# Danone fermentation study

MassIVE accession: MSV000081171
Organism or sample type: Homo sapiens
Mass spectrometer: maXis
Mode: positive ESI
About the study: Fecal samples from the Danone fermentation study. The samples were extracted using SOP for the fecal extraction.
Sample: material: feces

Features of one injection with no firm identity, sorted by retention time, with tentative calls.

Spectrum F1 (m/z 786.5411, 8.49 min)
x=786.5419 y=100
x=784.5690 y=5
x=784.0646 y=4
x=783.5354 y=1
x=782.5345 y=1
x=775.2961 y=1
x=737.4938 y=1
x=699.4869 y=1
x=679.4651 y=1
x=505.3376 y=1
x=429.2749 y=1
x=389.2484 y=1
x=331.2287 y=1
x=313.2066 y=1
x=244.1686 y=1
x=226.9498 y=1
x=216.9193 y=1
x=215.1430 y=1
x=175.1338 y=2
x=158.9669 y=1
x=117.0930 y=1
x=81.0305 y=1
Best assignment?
Best ion formula, uncertain: C46H77NO7P+. A better scan would help confirm this.

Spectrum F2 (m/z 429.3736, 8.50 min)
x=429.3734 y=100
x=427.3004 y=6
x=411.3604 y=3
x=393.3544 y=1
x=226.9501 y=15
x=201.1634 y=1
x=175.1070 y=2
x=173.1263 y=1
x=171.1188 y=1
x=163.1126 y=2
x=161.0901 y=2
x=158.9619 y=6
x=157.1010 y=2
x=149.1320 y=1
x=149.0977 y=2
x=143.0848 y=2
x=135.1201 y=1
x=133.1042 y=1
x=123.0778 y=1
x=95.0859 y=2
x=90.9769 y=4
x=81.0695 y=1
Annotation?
Best ion formula, uncertain: C29H49O2+.

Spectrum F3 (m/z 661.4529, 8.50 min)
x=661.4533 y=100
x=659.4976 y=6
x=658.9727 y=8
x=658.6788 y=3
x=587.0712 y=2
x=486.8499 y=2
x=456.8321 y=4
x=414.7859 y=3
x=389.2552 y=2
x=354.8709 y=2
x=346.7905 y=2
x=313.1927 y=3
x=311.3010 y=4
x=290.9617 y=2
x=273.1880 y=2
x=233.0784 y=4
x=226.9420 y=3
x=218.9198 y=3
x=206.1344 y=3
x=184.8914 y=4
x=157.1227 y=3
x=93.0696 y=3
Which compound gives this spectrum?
By mass alone: 157.1227 C9H17O2+, 93.0696 C7H9+.

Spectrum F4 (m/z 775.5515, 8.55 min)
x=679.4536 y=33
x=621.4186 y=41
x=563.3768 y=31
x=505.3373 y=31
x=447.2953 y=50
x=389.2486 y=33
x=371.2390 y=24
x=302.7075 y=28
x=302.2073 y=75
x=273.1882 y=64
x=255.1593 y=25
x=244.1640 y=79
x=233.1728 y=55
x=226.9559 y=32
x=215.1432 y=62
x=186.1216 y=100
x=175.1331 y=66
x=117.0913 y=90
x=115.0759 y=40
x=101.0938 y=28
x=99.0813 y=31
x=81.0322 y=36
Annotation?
By mass alone: 117.0913 C6H13O2+, 115.0759 C6H11O2+.

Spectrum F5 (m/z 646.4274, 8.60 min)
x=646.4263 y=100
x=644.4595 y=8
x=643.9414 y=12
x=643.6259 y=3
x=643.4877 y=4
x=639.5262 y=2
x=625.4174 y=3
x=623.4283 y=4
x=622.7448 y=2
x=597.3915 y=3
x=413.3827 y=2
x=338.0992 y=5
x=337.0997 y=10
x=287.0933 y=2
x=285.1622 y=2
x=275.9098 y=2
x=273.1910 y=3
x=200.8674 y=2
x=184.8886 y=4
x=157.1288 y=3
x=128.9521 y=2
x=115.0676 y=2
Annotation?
Not annotated.

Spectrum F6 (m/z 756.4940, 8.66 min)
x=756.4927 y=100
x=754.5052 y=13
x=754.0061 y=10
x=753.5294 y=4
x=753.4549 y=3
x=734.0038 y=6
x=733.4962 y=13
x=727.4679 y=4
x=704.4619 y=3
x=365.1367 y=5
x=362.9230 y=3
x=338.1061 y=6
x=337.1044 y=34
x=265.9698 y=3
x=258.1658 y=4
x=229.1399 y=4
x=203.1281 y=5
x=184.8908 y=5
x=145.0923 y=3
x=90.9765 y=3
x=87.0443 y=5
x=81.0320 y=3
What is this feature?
Best ion formula, uncertain: C40H70NO12+. A better scan would help confirm this.

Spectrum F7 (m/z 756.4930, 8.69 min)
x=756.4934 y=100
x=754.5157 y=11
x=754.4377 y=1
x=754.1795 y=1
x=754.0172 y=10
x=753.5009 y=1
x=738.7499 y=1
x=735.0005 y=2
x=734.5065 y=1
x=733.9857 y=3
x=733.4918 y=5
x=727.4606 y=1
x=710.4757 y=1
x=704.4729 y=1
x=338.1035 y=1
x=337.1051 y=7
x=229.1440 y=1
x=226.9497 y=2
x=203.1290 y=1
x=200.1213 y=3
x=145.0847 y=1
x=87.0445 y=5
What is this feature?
Best ion formula, uncertain: C40H70NO12+. A better scan would help confirm this.

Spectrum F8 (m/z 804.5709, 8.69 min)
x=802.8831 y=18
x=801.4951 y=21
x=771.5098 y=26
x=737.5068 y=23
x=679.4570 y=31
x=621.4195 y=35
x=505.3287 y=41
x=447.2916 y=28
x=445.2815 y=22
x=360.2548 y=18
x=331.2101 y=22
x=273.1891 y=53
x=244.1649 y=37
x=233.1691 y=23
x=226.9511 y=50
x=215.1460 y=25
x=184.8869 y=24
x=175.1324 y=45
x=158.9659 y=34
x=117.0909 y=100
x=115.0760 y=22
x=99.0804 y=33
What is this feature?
By mass alone: 117.0909 C6H13O2+, 115.0760 C6H11O2+, 99.0804 C6H11O+.

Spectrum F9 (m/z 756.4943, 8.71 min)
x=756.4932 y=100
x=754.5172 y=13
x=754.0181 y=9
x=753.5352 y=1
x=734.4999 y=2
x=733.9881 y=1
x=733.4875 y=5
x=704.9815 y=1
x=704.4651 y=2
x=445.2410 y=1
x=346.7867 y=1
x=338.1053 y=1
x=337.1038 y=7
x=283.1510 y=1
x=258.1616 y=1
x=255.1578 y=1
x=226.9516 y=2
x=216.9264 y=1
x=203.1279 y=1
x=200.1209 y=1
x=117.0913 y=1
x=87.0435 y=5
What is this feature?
By mass alone: 117.0913 C6H13O2+, 87.0435 C4H7O2+.

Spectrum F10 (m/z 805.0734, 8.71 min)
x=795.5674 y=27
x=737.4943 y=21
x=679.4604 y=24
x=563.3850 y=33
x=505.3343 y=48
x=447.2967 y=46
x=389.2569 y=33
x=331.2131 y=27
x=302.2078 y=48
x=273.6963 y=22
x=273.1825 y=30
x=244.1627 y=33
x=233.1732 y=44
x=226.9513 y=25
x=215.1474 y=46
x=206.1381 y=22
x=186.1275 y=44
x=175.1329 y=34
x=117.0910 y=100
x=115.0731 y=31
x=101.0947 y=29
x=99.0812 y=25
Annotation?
By mass alone: 117.0910 C6H13O2+, 99.0812 C6H11O+.

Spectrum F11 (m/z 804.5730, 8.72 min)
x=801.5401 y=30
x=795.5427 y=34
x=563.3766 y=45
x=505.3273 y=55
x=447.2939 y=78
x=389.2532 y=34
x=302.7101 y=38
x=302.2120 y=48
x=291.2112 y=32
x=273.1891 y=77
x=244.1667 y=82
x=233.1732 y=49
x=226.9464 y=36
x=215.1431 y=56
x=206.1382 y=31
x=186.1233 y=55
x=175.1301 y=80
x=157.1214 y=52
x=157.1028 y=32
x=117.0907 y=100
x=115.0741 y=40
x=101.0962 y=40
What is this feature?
By mass alone: 101.0962 C6H13O+.

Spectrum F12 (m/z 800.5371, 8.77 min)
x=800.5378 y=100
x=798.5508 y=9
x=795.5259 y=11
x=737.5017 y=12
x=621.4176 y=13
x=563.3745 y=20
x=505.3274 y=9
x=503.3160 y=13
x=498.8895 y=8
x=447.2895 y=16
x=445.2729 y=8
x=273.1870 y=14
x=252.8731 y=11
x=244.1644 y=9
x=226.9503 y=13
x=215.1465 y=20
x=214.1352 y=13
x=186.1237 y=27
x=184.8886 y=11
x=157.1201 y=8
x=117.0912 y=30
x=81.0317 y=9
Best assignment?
By mass alone: 117.0912 C6H13O2+.

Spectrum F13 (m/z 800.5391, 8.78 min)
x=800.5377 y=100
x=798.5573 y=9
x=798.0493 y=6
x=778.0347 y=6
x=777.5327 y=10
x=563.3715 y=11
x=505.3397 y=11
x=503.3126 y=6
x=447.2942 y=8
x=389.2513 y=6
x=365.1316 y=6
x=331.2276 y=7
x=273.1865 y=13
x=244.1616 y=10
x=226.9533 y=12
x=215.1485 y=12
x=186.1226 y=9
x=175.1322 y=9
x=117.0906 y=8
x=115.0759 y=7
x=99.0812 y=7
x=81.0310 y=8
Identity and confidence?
Best ion formula, uncertain: C43H79NO10P+. A better scan would help confirm this.

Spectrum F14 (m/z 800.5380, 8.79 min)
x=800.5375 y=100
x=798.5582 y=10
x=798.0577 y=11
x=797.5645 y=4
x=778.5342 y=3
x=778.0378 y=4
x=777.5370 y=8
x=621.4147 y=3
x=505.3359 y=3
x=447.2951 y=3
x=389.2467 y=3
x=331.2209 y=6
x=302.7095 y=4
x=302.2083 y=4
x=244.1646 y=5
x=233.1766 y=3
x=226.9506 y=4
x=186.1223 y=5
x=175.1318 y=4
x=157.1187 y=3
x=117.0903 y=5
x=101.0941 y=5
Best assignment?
Best ion formula, uncertain: C43H79NO10P+. A better scan would help confirm this.

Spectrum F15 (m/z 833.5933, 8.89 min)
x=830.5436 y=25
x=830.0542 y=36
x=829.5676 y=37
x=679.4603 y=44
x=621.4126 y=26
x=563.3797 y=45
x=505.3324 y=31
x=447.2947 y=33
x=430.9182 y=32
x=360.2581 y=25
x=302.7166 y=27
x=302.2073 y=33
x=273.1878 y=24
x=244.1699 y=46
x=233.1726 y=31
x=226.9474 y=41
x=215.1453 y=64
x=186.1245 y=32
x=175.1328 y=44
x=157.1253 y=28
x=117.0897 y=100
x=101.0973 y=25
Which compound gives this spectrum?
No annotation.

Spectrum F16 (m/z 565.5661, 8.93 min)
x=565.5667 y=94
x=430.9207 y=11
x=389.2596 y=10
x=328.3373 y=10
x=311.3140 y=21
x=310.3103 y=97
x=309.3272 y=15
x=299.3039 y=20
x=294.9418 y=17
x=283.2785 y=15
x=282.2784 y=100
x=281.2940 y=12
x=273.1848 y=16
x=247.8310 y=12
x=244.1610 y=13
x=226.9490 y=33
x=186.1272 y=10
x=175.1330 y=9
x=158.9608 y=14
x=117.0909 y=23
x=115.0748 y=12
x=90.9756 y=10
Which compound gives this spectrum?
Best ion formula, uncertain: C36H73N2O2+. Estimated probability 0.81.
Peaks:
  115.0748: C6H11O2+
  117.0909: C6H13O2+
  281.2940: C18H37N2+
  282.2784: C18H36NO+
  299.3039: C18H39N2O+
  309.3272: C20H41N2+
  310.3103: C20H40NO+
  565.5667: C36H73N2O2+ (precursor)
Possible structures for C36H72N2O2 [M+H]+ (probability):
  21% N-[2-(hexadecanoylamino)ethyl]octadecanamide, CCCCCCCCCCCCCCCCCC(=O)NCCNC(=O)CCCCCCCCCCCCCCC
  10% N-[4-(hexadecanoylamino)butyl]hexadecanamide, CCCCCCCCCCCCCCCC(=O)NCCCCNC(=O)CCCCCCCCCCCCCCC
  69% something else

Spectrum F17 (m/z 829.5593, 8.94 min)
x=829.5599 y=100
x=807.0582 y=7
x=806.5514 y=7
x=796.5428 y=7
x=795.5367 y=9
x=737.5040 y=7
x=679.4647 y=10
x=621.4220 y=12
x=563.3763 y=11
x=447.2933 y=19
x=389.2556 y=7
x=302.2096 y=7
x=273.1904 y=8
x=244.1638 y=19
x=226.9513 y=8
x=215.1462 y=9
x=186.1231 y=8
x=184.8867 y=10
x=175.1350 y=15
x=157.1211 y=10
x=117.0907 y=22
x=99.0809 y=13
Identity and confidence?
By mass alone: 99.0809 C6H11O+.

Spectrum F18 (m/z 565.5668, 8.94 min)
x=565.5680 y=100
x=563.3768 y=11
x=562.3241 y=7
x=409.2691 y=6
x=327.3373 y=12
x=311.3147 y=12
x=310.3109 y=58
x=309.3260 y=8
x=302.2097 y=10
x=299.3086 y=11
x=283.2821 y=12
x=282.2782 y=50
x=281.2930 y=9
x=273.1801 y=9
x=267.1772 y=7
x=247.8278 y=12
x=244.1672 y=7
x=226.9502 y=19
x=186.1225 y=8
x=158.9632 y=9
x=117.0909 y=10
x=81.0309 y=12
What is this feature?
Best ion formula, uncertain: C36H73N2O2+.

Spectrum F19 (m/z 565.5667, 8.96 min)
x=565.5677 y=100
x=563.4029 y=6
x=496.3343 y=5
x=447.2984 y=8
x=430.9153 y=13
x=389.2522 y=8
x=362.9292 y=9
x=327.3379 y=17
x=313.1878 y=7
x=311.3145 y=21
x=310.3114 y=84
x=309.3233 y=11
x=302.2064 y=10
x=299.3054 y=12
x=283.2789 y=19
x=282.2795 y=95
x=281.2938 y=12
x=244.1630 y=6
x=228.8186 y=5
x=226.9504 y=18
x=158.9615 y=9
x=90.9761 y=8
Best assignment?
[M+H]+ of C36H72N2O2; probably N-[2-(hexadecanoylamino)ethyl]octadecanamide, CCCCCCCCCCCCCCCCCC(=O)NCCNC(=O)CCCCCCCCCCCCCCC or a near isomer. Class: Fatty Acyls. A better scan would help confirm this. Estimated probability 0.71.
Peaks:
  281.2938: C18H37N2+
  282.2795: C18H36NO+
  299.3054: C18H39N2O+
  310.3114: C20H40NO+
  327.3379: C20H43N2O+
  565.5677: C36H73N2O2+ (precursor)
Possible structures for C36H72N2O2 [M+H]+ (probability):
  71% N-[2-(hexadecanoylamino)ethyl]octadecanamide, CCCCCCCCCCCCCCCCCC(=O)NCCNC(=O)CCCCCCCCCCCCCCC
  29% something else

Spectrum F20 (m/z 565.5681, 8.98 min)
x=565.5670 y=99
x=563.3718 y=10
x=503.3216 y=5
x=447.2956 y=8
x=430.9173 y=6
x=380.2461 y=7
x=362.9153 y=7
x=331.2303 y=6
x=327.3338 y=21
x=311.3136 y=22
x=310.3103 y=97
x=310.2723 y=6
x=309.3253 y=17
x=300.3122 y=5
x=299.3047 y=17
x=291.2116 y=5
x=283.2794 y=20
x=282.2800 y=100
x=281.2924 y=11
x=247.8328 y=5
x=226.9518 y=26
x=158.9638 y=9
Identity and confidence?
Best ion formula, uncertain: C36H73N2O2+. Estimated probability 0.58.
Peaks:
  282.2800: C18H36NO+
  299.3047: C18H39N2O+
  309.3253: C20H41N2+
  310.2723: C19H36NO2+
  310.3103: C20H40NO+
  565.5670: C36H73N2O2+ (precursor)
Possible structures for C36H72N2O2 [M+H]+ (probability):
  20% N-[2-(hexadecanoylamino)ethyl]octadecanamide, CCCCCCCCCCCCCCCCCC(=O)NCCNC(=O)CCCCCCCCCCCCCCC
  8% N-[4-(hexadecanoylamino)butyl]hexadecanamide, CCCCCCCCCCCCCCCC(=O)NCCCCNC(=O)CCCCCCCCCCCCCCC
  72% something else

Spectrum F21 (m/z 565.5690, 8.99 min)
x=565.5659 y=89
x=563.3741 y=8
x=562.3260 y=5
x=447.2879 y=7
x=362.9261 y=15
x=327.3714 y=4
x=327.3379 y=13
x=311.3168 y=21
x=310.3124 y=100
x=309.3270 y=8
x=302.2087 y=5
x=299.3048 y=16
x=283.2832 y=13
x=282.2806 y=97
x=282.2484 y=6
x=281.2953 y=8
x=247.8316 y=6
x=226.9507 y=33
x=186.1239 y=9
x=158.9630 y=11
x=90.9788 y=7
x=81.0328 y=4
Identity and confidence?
Best ion formula, uncertain: C36H73N2O2+. A better scan would help confirm this.

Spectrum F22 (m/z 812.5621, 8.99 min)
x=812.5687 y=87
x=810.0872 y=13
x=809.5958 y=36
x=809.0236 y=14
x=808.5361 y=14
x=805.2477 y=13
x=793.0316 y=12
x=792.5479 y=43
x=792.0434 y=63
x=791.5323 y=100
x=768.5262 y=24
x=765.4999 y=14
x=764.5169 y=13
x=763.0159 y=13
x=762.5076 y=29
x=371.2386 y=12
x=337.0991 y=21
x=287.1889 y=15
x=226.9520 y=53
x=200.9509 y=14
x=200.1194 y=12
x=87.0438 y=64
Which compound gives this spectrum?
By mass alone: 87.0438 C4H7O2+.
